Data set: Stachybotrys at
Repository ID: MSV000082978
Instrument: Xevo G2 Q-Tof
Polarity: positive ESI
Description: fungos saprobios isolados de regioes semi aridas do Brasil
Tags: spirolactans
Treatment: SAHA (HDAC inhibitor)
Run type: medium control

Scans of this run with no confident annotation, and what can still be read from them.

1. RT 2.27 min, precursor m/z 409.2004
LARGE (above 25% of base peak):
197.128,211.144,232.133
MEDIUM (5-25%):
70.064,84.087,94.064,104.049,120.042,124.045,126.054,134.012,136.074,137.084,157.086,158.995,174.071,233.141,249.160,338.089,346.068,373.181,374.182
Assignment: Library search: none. Tentative formulas, best first: C20H29N2O7+ 0.13. Fragments with one fitting formula: 104.049 C7H6N+, 94.064 C6H8N+.

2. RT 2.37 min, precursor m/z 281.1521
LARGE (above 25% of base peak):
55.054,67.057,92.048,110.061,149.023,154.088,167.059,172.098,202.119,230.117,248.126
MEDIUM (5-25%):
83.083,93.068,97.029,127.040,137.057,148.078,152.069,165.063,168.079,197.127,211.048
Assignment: Ion formula probably C14H21N2O4+.

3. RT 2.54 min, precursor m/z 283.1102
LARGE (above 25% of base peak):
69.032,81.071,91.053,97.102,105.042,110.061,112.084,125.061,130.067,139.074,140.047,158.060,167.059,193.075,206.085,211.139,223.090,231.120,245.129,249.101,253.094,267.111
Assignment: Ion C16H15N2O3+, likely [M+H]+ of C16H14N2O3; structure open.

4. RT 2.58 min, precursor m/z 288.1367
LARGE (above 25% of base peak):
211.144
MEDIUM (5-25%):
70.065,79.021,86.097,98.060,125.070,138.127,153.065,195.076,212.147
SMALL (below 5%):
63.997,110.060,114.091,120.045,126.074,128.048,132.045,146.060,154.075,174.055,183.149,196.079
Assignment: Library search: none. Formula: undetermined. Fragments with one fitting formula: 86.097 C5H12N+, 70.065 C4H8N+. Commonly read as 70.065 (proline immonium), though other structures fit.

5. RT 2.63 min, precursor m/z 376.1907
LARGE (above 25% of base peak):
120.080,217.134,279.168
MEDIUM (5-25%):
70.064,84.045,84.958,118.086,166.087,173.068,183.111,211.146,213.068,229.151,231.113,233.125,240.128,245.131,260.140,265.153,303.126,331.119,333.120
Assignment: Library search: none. Formula: undetermined. Fragments with one fitting formula: 120.080 C8H10N+, 118.086 C5H12NO2+, 84.045 C4H6NO+. Commonly read as 120.080 (phenylalanine immonium), though other structures fit.

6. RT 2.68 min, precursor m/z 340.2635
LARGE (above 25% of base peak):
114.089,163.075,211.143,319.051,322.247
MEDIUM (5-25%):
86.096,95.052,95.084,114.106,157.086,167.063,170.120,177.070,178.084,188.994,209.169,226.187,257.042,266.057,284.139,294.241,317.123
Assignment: Ion formula probably C18H34N3O3+. A better scan would help confirm this.

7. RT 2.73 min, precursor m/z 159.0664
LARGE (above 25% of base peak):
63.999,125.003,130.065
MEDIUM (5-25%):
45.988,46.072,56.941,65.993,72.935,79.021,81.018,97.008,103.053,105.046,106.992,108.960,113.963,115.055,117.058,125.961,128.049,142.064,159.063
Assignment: Ion formula probably C7H11O4+. This spectrum alone may not be enough to confirm it. Much of the strong signal is not assigned to this ion.

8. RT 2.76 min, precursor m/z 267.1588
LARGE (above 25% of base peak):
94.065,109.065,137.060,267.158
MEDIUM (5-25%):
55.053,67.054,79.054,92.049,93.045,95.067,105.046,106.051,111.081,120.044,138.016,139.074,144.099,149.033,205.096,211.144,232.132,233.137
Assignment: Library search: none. Formula: undetermined. Fragments with one fitting formula: 137.060 C8H9O2+, 111.081 C7H11O+, 109.065 C7H9O+, 94.065 C6H8N+, 92.049 C6H6N+, 79.054 C6H7+, 67.054 C5H7+, 55.053 C4H7+.
